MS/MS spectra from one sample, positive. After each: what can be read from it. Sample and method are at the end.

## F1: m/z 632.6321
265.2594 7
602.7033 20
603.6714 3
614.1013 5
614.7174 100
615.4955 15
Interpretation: Ion formula C42H82NO2+; adduct and structure open. This scan alone may not settle the call. Much of the strong signal is not assigned to this ion. RT = 25.3 min

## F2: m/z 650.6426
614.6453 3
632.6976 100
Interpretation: Ion formula C42H84NO3+; adduct and structure open. This scan alone may not settle the call. Much of the strong signal is not assigned to this ion. RT = 25.3 min

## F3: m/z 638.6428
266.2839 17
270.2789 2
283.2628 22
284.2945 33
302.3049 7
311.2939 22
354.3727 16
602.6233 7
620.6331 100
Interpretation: Probably Cer 41:0;O2, C41H83NO3, as [M+H]+. RT = 25.3 min.
Peak assignments: m/z 620.6331 C41H82NO2+ loss of H2O; m/z 602.6233 C41H80NO+ loss of 2 H2O; m/z 354.3727 C23H48NO+; m/z 311.2939 C20H39O2+; m/z 302.3049 C18H40NO2+; m/z 284.2945 C18H38NO+; m/z 283.2628 C18H35O2+; m/z 266.2839 C18H36N+

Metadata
Organism or sample type: Homo sapiens
MS platform: LTQ Velos ETD
Study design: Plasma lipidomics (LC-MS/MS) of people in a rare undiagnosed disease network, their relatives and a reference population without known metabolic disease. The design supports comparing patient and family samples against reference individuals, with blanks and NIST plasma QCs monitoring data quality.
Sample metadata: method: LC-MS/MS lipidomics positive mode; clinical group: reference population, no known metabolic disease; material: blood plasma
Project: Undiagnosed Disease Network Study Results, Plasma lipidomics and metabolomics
